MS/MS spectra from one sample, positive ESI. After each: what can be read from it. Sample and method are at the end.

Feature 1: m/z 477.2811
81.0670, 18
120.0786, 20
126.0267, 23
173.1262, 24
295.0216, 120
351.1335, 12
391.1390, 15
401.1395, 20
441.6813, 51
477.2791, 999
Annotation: Ion formula C25H42NaO7+; adduct and structure open. This ion alone may not settle the call. Retention 4.2 min.

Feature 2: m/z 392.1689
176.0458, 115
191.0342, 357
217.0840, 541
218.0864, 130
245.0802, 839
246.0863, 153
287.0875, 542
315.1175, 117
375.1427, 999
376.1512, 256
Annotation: Likely formula C20H22O7 ([M+NH4]+, ion C20H26NO7+). Retention 3.6 min.
Candidates for C20H22O7 [M+NH4]+, with the chance of each: CC(=O)OC(C)(C)C1Oc2cc3oc(=O)ccc3cc2C1OC(=O)C(C)C 0.30 | CC(=O)OC1c2cc3ccc(=O)oc3cc2OC1C(C)(C)OC(=O)C(C)C (in silico) 0.07 | none of these 0.63
Peak assignments: m/z 375.1427 C20H23O7+ | m/z 245.0802 C14H13O4+ | m/z 217.0840 C13H13O3+ | m/z 191.0342 C10H7O4+

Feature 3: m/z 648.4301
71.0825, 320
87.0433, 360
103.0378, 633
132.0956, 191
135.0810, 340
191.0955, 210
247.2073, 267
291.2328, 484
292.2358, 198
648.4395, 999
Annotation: Ion formula probably C33H62NO11+. A better scan would help confirm this. Retention 4.1 min.
Peak assignments: m/z 648.4395 precursor | m/z 291.2328 C19H31O2+ | m/z 247.2073 C17H27O+ | m/z 135.0810 C9H11O+ | m/z 103.0378 C4H7O3+ | m/z 87.0433 C4H7O2+

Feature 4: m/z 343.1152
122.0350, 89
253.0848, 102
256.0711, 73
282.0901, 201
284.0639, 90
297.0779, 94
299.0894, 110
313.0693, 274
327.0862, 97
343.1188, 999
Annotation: [M+H]+ of C19H18O6; probably Scutellarein tetramethyl ether, COc1ccc(-c2cc(=O)c3c(OC)c(OC)c(OC)cc3o2)cc1 or a near isomer. Retention 3.4 min.
Candidates for C19H18O6 [M+H]+, with the chance of each: Scutellarein tetramethyl ether, COc1ccc(-c2cc(=O)c3c(OC)c(OC)c(OC)cc3o2)cc1 0.24 | none of these 0.76
Peak assignments: m/z 343.1188 precursor | m/z 327.0862 C18H15O6+ | m/z 313.0693 C17H13O6+ | m/z 299.0894 C17H15O5+ | m/z 297.0779 C17H13O5+ | m/z 253.0848 C16H13O3+

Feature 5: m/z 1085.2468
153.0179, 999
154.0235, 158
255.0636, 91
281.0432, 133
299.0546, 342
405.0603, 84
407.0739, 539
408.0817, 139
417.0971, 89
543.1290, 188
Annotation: [2M+H]+ of C30H22O10; a weak lead is O=C1Oc2cc(O)cc(O)c2C(c2ccc(O)cc2)C1C1C(=O)Oc2cc(O)cc(O)c2C1c1ccc(O)cc1 or something close to it. This ion alone may not settle the call. Retention 2.4 min.
Peak assignments: m/z 417.0971 C24H17O7+ | m/z 405.0603 C22H13O8+ | m/z 299.0546 C16H11O6+ | m/z 281.0432 C16H9O5+ | m/z 255.0636 C15H11O4+ | m/z 153.0179 C7H5O4+

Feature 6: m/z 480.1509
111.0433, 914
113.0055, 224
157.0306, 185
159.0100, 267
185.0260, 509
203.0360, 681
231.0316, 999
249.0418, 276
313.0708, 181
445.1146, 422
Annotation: Ion formula probably C22H26NO11+. This ion alone may not settle the call. Retention 2.4 min.
Peak assignments: m/z 445.1146 C22H21O10+ | m/z 313.0708 C17H13O6+ | m/z 111.0433 C6H7O2+

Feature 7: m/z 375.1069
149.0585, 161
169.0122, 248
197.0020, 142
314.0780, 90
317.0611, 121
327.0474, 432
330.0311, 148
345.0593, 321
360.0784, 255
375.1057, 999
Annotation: [M+H]+ of C19H18O8; a weak lead is skullcapflavone II, COc1cccc(O)c1-c1cc(=O)c2c(O)c(OC)c(OC)c(OC)c2o1 or something close to it. Retention 3.2 min.
Candidates for C19H18O8 [M+H]+, with the chance of each: 8-Methoxycirsilineol, COc1cc(-c2cc(=O)c3c(O)c(OC)c(OC)c(OC)c3o2)ccc1O 0.23 | Gardenin D, COc1ccc(-c2cc(=O)c3c(O)c(OC)c(OC)c(OC)c3o2)cc1O 0.08 | skullcapflavone II, COc1cccc(O)c1-c1cc(=O)c2c(O)c(OC)c(OC)c(OC)c2o1 0.07 | none of these 0.62
Peak assignments: m/z 375.1057 precursor | m/z 345.0593 C17H13O8+ | m/z 327.0474 C17H11O7+ | m/z 169.0122 C7H5O5+ | m/z 149.0585 C9H9O2+

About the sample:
Acquired on: Maxis II HD Bruker q-TOF
Preparation in this study: Pooled pure compounds per plate column, analysed by LC-ESI-MS/MS on a Maxis II HD Bruker q-TOF in positive mode with one LC method.
Sample: run type: standard; material: N-[1-(4-methoxy-6-oxopyran-2-yl)-2-methylpropyl]acetamide
Study: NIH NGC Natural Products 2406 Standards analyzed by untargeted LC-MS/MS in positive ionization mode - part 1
